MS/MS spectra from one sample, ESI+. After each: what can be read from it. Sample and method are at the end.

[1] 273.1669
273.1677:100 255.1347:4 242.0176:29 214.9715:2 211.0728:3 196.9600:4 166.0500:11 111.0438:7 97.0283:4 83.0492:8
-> No confident formula. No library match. Elutes at 0.9 min.

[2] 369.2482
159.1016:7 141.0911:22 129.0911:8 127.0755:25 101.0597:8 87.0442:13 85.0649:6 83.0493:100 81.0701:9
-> Fragments with one fitting formula: 141.0911 C8H13O2+, 127.0755 C7H11O2+, 87.0442 C4H7O2+, 83.0493 C5H7O+, 81.0701 C6H9+. No confident formula. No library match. Elutes at 0.2 min.

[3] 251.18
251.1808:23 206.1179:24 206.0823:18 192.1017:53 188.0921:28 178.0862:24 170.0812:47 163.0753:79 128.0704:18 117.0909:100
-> Fragments with one fitting formula: 117.0909 C6H13O2+. No confident formula. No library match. Elutes at 0.8 min.

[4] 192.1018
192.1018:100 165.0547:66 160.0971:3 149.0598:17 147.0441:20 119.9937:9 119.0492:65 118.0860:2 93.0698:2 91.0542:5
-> Fragments with one fitting formula: 91.0542 C7H7+. No confident formula. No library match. Elutes at 0.9 min.

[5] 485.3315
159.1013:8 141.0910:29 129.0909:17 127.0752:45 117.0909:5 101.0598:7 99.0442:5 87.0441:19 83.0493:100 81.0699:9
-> Fragments with one fitting formula: 141.0910 C8H13O2+, 129.0909 C7H13O2+, 127.0752 C7H11O2+, 87.0441 C4H7O2+, 83.0493 C5H7O+. No confident formula. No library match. Elutes at 0.4 min.

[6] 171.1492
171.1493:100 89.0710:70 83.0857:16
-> Fragments with one fitting formula: 89.0710 C3H9N2O+, 83.0857 C6H11+. No confident formula. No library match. Elutes at 0.3 min.

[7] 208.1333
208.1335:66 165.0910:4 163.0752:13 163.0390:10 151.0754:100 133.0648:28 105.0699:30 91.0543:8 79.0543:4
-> Fragments with one fitting formula: 105.0699 C8H9+, 91.0543 C7H7+. No confident formula. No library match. Elutes at 0.7 min.

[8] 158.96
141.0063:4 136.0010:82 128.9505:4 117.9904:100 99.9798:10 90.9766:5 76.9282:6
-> Reads as inorganic or metal-containing ion. A better scan would help confirm this. Confidence 0.77. Elutes at 0.6 min.

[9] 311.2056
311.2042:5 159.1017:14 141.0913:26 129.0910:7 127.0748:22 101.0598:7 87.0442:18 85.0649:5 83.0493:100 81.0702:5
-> Fragments with one fitting formula: 141.0913 C8H13O2+, 129.0910 C7H13O2+, 101.0598 C5H9O2+, 87.0442 C4H7O2+, 83.0493 C5H7O+. No confident formula. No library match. Elutes at 0.2 min.

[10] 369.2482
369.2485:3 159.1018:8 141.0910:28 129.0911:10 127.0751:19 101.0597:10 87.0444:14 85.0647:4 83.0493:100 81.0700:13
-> Fragments with one fitting formula: 141.0910 C8H13O2+, 127.0751 C7H11O2+, 87.0444 C4H7O2+, 83.0493 C5H7O+, 81.0700 C6H9+. No confident formula. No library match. Elutes at 0.3 min.

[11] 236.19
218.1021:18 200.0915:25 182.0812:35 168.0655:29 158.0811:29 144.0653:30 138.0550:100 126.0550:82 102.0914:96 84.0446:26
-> No confident formula. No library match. Elutes at 0.8 min.

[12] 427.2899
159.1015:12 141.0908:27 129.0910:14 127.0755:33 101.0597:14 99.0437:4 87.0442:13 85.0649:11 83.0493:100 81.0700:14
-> Fragments with one fitting formula: 141.0908 C8H13O2+, 129.0910 C7H13O2+, 127.0755 C7H11O2+, 83.0493 C5H7O+, 81.0700 C6H9+. No confident formula. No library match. Elutes at 0.8 min.

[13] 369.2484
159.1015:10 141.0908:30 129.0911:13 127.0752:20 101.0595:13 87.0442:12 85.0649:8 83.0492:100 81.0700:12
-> Fragments with one fitting formula: 141.0908 C8H13O2+, 129.0911 C7H13O2+, 127.0752 C7H11O2+, 101.0595 C5H9O2+, 83.0492 C5H7O+. No confident formula. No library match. Elutes at 0.8 min.

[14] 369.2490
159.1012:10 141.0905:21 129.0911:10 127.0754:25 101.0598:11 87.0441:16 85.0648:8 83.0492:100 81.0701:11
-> Fragments with one fitting formula: 127.0754 C7H11O2+, 101.0598 C5H9O2+, 87.0441 C4H7O2+, 83.0492 C5H7O+, 81.0701 C6H9+. No confident formula. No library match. Elutes at 0.5 min.

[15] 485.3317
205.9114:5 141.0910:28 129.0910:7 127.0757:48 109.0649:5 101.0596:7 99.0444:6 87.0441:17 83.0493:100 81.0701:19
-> Fragments with one fitting formula: 141.0910 C8H13O2+, 127.0757 C7H11O2+, 87.0441 C4H7O2+, 83.0493 C5H7O+, 81.0701 C6H9+. No confident formula. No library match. Elutes at 0.1 min.

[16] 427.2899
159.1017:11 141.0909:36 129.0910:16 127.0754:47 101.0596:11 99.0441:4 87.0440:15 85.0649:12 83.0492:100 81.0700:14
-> Fragments with one fitting formula: 141.0909 C8H13O2+, 129.0910 C7H13O2+, 127.0754 C7H11O2+, 87.0440 C4H7O2+, 83.0492 C5H7O+. No confident formula. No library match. Elutes at 0.3 min.

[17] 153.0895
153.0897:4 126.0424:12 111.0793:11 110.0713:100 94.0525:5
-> Fragments with one fitting formula: 110.0713 C5H8N3+. Possible markers: 110.0713 (histidine immonium). No confident formula. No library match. Elutes at 0.5 min.

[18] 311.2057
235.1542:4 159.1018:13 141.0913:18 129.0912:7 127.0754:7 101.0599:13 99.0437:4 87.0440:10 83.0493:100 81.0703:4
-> Fragments with one fitting formula: 141.0913 C8H13O2+, 127.0754 C7H11O2+, 101.0599 C5H9O2+, 87.0440 C4H7O2+, 83.0493 C5H7O+. No confident formula. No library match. Elutes at 0.3 min.

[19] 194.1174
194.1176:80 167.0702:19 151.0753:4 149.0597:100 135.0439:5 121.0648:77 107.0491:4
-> Fragments with one fitting formula: 121.0648 C8H9O+. No confident formula. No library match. Elutes at 0.6 min.

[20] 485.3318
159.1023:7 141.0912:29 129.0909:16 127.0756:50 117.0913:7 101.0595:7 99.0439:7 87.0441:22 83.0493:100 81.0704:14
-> Fragments with one fitting formula: 141.0912 C8H13O2+, 129.0909 C7H13O2+, 127.0756 C7H11O2+, 87.0441 C4H7O2+, 83.0493 C5H7O+. No confident formula. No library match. Elutes at 0.2 min.

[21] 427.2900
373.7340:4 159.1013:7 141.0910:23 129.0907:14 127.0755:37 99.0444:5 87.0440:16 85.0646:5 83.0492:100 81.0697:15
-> Fragments with one fitting formula: 141.0910 C8H13O2+, 127.0755 C7H11O2+, 87.0440 C4H7O2+, 83.0492 C5H7O+, 81.0697 C6H9+. No confident formula. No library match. Elutes at 0.5 min.

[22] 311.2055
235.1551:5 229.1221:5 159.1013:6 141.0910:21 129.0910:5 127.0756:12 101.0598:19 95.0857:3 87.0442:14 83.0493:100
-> Fragments with one fitting formula: 141.0910 C8H13O2+, 127.0756 C7H11O2+, 101.0598 C5H9O2+, 87.0442 C4H7O2+, 83.0493 C5H7O+. No confident formula. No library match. Elutes at 0.1 min.

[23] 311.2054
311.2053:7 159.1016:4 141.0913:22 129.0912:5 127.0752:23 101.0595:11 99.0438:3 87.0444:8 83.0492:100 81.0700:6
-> Fragments with one fitting formula: 141.0913 C8H13O2+, 127.0752 C7H11O2+, 101.0595 C5H9O2+, 87.0444 C4H7O2+, 83.0492 C5H7O+. No confident formula. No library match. Elutes at 0.4 min.

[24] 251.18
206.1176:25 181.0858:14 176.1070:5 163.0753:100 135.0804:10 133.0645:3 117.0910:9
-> Fragments with one fitting formula: 117.0910 C6H13O2+. No confident formula. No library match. Elutes at 0.9 min.

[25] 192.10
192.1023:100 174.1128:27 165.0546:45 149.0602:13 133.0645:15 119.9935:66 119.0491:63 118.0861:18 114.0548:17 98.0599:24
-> Fragments with one fitting formula: 118.0861 C5H12NO2+, 114.0548 C5H8NO2+, 98.0599 C5H8NO+. No confident formula. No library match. Elutes at 0.8 min.

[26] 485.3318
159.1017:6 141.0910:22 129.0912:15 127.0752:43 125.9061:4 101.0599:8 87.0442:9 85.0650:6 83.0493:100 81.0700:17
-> Fragments with one fitting formula: 141.0910 C8H13O2+, 129.0912 C7H13O2+, 127.0752 C7H11O2+, 83.0493 C5H7O+, 81.0700 C6H9+. No confident formula. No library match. Elutes at 0.2 min.

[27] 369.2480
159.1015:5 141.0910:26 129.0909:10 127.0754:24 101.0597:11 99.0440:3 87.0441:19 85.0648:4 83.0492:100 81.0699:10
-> Fragments with one fitting formula: 141.0910 C8H13O2+, 127.0754 C7H11O2+, 101.0597 C5H9O2+, 87.0441 C4H7O2+, 83.0492 C5H7O+. No confident formula. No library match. Elutes at 0.5 min.

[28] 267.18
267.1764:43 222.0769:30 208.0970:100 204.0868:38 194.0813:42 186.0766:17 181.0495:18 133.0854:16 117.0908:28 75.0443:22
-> Fragments with one fitting formula: 117.0908 C6H13O2+, 75.0443 C3H7O2+. No confident formula. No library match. Elutes at 0.8 min.

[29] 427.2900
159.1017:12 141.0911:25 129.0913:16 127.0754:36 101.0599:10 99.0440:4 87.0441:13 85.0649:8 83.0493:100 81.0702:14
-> Fragments with one fitting formula: 141.0911 C8H13O2+, 129.0913 C7H13O2+, 127.0754 C7H11O2+, 83.0493 C5H7O+, 81.0702 C6H9+. No confident formula. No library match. Elutes at 0.1 min.

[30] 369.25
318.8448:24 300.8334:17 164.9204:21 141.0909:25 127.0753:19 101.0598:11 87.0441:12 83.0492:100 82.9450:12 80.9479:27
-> Fragments with one fitting formula: 141.0909 C8H13O2+, 127.0753 C7H11O2+, 101.0598 C5H9O2+, 87.0441 C4H7O2+, 83.0492 C5H7O+. No confident formula. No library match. Elutes at 0.6 min.

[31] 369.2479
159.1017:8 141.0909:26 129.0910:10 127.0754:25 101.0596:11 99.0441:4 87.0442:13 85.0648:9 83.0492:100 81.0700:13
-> Fragments with one fitting formula: 141.0909 C8H13O2+, 127.0754 C7H11O2+, 87.0442 C4H7O2+, 83.0492 C5H7O+, 81.0700 C6H9+. No confident formula. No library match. Elutes at 0.4 min.

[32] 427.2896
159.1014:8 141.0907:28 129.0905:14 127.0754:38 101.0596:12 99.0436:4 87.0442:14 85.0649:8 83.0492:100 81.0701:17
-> Fragments with one fitting formula: 127.0754 C7H11O2+, 101.0596 C5H9O2+, 87.0442 C4H7O2+, 83.0492 C5H7O+, 81.0701 C6H9+. No confident formula. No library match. Elutes at 0.4 min.

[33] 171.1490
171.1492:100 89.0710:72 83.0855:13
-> Fragments with one fitting formula: 89.0710 C3H9N2O+, 83.0855 C6H11+. No confident formula. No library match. Elutes at 0.4 min.

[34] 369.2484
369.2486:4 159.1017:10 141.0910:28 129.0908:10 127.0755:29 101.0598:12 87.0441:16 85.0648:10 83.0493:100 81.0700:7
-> Fragments with one fitting formula: 141.0910 C8H13O2+, 127.0755 C7H11O2+, 101.0598 C5H9O2+, 87.0441 C4H7O2+, 83.0493 C5H7O+. No confident formula. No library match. Elutes at 0.1 min.

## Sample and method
Source given for the study: environmental samples
Instrument: Q Exactive
Preparation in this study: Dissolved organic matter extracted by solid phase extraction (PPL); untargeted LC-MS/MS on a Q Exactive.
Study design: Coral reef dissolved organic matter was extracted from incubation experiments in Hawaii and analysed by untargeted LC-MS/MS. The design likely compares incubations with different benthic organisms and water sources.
Extract: solid phase extraction PPL
Setting: coral reef incubation experiment
Material: coral reef dissolved organic matter (PPL extract)
Study: Coral reef DOM - REACTOME Hawaii 2017
Tags: Coral, Incubation, Marine DOM
MassIVE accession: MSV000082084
